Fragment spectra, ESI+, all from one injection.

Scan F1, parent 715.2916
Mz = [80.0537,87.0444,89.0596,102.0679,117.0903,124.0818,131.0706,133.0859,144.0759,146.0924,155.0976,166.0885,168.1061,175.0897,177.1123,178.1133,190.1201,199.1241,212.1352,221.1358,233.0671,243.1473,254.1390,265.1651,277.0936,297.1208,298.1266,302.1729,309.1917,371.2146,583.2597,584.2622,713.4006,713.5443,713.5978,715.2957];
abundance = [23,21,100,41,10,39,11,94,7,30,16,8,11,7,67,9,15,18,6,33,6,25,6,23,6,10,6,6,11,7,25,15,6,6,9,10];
By mass alone: 166.0885 C9H12NO2+, 146.0924 C5H12N3O2+, 89.0596 C4H9O2+, 87.0444 C4H7O2+. Possible markers: 89.0596 (polyethylene glycol unit). RT 4.3 min.

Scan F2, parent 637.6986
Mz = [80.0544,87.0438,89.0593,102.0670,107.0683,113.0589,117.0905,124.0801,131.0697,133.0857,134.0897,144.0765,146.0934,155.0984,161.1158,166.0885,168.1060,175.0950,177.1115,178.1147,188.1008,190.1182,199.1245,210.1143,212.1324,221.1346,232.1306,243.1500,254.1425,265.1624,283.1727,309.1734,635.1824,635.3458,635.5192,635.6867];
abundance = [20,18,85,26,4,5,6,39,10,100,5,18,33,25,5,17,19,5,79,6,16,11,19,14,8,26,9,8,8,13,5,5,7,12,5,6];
By mass alone: 166.0885 C9H12NO2+, 89.0593 C4H9O2+, 87.0438 C4H7O2+. Possible markers: 89.0593 (polyethylene glycol unit). RT 4.3 min.

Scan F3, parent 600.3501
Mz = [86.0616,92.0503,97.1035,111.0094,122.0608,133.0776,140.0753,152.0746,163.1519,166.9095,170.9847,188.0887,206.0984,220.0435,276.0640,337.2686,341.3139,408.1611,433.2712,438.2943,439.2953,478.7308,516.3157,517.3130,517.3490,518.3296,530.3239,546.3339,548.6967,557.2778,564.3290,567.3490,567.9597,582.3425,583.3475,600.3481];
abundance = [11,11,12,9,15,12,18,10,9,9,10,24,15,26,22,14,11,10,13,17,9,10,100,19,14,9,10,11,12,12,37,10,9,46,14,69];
Neutral losses: H2O to 582.3425, 2 H2O to 564.3290. By mass alone: 111.0094 C5H3O3+, 92.0503 C6H6N+, 86.0616 C4H8NO+. RT 5.8 min.

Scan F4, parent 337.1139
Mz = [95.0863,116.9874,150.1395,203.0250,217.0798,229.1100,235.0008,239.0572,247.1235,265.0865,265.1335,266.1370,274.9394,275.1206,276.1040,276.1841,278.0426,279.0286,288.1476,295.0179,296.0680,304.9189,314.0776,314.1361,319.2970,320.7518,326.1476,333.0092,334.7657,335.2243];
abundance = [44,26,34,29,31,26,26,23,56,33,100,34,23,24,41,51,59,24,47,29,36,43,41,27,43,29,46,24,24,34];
Neutral losses: C3H9N to 278.0426. By mass alone: 95.0863 C7H11+. RT 5.4 min.

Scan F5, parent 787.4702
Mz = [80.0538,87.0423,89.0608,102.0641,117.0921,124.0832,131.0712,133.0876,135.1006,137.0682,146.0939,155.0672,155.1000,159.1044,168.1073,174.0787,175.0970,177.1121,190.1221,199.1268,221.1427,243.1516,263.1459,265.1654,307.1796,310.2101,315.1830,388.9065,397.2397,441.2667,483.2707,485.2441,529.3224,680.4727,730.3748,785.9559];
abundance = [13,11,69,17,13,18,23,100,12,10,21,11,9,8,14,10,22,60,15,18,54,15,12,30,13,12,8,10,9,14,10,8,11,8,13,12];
By mass alone: 133.0876 C6H13O3+, 89.0608 C4H9O2+. Possible markers: 133.0876 (polyethylene glycol unit), 89.0608 (polyethylene glycol unit). RT 4.2 min.

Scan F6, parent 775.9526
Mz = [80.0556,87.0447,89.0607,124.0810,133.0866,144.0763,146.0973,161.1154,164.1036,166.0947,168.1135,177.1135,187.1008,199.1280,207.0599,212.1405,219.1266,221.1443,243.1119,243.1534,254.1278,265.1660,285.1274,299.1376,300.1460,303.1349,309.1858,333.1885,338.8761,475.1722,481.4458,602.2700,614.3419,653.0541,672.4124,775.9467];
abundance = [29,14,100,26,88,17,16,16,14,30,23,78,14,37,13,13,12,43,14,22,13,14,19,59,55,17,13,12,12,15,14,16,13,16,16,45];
By mass alone: 146.0973 C10H12N+, 89.0607 C4H9O2+, 87.0447 C4H7O2+. Possible markers: 89.0607 (polyethylene glycol unit). RT 4.2 min.

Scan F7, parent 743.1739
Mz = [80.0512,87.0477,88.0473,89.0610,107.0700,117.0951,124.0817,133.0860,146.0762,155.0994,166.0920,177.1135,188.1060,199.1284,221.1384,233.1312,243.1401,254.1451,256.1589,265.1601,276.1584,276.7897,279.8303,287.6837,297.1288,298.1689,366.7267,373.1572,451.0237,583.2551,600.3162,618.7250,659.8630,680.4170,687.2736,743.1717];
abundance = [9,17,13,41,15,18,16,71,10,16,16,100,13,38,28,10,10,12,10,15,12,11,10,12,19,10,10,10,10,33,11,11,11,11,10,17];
By mass alone: 107.0700 C4H11O3+, 89.0610 C4H9O2+, 80.0512 C5H6N+. Possible markers: 89.0610 (polyethylene glycol unit). RT 4.2 min.

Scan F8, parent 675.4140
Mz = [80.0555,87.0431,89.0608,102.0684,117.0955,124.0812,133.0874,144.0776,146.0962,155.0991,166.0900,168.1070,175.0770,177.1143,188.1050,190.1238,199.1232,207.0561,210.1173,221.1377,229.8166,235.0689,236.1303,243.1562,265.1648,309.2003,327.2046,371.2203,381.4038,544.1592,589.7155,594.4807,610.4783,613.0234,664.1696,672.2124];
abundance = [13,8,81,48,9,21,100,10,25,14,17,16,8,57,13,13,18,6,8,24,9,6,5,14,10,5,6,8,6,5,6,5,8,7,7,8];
By mass alone: 133.0874 C6H13O3+, 89.0608 C4H9O2+. Possible markers: 133.0874 (polyethylene glycol unit), 89.0608 (polyethylene glycol unit). RT 4.4 min.

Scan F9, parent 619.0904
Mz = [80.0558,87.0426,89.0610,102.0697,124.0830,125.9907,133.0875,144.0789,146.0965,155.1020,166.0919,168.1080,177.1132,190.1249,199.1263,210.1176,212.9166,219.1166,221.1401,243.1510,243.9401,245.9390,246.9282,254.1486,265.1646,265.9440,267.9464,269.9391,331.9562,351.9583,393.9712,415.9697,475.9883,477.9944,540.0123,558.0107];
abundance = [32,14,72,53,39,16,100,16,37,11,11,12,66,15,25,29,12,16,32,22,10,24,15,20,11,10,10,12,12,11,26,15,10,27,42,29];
By mass alone: 133.0875 C6H13O3+, 89.0610 C4H9O2+. Possible markers: 133.0875 (polyethylene glycol unit), 89.0610 (polyethylene glycol unit). RT 4.4 min.

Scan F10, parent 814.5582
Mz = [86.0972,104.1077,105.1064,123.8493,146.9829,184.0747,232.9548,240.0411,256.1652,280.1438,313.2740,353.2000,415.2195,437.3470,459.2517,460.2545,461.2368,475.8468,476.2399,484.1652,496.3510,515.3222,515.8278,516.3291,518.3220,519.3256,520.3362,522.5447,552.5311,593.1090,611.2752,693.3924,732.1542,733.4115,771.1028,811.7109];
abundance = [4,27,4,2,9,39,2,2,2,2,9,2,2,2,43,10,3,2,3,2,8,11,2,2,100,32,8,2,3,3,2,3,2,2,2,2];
label = ["C5H12N+","C5H14NO+","","","","C5H15NO4P+","","","","","C19H37O3+","","","","C23H40O7P+","","","","","","","","","","","","","","","","","","","","",""]
Ion formula probably C44H81NO10P+. A better scan would help confirm this. (p = 0.90). RT 6.2 min.
Ranked candidates: 12% p-isopgf2-pc, CCCCCCCCCCCCCCCC(=O)OCC(COP(=O)([O-])OCC[N+](C)(C)C)OC(=O)CCCC=CCC1C(O)CC(O)C1C=CC(O)CCCCC as [M+H-H2O]+; 6% CCCCCCCCCCCCCCC=COCC(COP(=O)([O-])OCC[N+](C)(C)C)OC(=O)CCCC=CCC1C(=O)CC(O)C1C=CC(O)CCCCC as [M+H]+; 4% CCCCCCCCCCCCCCC=COCC(COP(=O)([O-])OCC[N+](C)(C)C)OC(=O)CCCC=CCC1C(O)CC(=O)C1C=CC(O)CCCCC as [M+H]+; 4% CCCCCCCCCCCCCCC=COC(COC(=O)CCCC=CCC1C(=O)CC(O)C1C=CC(O)CCCCC)COP(=O)([O-])OCC[N+](C)(C)C as [M+H]+; 3% CCC=CCC(O)C=CC1C2CC(OO2)C1CC=CCCCC(=O)OC(COCCCCCCCCCCCCCCCC)COP(=O)([O-])OCC[N+](C)(C)C as [M+H]+; 71% not listed

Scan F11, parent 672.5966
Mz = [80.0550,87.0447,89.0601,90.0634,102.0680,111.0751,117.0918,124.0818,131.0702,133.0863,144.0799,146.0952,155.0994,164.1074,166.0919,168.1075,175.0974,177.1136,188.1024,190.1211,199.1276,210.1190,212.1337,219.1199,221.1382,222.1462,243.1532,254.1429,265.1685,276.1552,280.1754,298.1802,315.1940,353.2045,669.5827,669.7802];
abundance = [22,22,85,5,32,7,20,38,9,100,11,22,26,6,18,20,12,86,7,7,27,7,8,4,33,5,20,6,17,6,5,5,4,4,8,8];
By mass alone: 89.0601 C4H9O2+, 87.0447 C4H7O2+. Possible markers: 89.0601 (polyethylene glycol unit). RT 4.3 min.

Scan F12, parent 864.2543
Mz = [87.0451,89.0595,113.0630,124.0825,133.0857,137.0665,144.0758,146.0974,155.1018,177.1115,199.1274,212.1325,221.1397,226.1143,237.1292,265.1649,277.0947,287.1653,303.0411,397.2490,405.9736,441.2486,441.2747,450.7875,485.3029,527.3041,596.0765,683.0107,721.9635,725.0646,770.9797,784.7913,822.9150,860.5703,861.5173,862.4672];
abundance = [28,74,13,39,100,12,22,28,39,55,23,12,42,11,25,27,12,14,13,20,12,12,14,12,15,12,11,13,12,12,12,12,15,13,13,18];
By mass alone: 146.0974 C10H12N+, 89.0595 C4H9O2+, 87.0451 C4H7O2+. Possible markers: 89.0595 (polyethylene glycol unit). RT 4.3 min.

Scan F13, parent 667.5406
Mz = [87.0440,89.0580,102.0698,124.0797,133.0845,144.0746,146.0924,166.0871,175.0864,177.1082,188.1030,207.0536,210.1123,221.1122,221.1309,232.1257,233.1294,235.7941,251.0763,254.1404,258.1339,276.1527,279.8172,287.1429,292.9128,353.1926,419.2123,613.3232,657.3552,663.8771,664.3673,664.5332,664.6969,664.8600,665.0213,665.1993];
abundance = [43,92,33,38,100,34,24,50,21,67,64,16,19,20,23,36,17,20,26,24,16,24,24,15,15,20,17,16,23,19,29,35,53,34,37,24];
By mass alone: 146.0924 C5H12N3O2+, 87.0440 C4H7O2+. RT 4.4 min.

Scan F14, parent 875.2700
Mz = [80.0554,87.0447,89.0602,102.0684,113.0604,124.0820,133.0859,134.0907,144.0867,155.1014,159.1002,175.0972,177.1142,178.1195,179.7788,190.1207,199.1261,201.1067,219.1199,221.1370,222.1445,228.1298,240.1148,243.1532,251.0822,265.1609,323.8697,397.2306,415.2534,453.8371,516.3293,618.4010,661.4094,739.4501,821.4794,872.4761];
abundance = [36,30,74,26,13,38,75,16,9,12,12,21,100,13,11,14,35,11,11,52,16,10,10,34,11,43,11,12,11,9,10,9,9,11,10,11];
By mass alone: 89.0602 C4H9O2+, 87.0447 C4H7O2+. Possible markers: 89.0602 (polyethylene glycol unit). RT 4.3 min.

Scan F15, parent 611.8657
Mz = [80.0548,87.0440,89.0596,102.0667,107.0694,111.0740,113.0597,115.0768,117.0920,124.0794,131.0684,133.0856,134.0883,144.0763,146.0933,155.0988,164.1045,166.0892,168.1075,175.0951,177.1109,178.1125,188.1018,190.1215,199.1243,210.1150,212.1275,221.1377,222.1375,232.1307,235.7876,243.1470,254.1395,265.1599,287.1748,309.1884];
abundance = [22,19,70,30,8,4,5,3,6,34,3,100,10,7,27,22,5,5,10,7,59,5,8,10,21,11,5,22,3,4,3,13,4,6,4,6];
By mass alone: 89.0596 C4H9O2+, 87.0440 C4H7O2+. Possible markers: 89.0596 (polyethylene glycol unit). RT 4.3 min.

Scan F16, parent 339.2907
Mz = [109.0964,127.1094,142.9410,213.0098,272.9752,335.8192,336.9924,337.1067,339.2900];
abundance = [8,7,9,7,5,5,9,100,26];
Composition C21H39O3+; not identified further. May be an in-source fragment. RT 9.9 min.

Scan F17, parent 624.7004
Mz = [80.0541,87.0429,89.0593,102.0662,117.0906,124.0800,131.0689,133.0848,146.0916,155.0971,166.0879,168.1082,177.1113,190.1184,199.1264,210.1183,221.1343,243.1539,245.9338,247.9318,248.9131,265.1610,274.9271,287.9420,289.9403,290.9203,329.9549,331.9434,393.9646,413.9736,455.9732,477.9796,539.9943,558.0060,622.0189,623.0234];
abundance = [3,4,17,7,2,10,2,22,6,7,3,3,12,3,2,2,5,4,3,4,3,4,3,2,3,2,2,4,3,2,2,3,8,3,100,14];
By mass alone: 102.0662 C3H8N3O+, 89.0593 C4H9O2+. Possible markers: 89.0593 (polyethylene glycol unit). RT 4.4 min.

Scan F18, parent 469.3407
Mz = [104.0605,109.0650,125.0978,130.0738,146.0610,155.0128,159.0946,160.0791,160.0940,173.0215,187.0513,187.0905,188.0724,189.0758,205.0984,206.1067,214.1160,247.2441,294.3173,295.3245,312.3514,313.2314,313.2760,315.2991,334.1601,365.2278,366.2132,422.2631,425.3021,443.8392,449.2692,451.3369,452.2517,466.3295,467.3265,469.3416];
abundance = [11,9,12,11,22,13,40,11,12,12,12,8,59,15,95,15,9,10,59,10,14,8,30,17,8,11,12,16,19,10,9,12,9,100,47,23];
Composition C29H45N2O3+; not identified further. A better scan would help confirm this. RT 7.3 min.

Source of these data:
Organism: Homo sapiens
MS platform: impact
Preparation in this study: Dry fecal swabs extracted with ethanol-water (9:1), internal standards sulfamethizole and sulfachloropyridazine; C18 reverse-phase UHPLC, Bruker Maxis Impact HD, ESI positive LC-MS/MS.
Run details: material: feces; time: day 0; method: C18 reverse phase, ESI positive, Maxis Impact HD; extract: ethanol-water (9:1); clinical group: healthy
Project: Malawi Legume Study
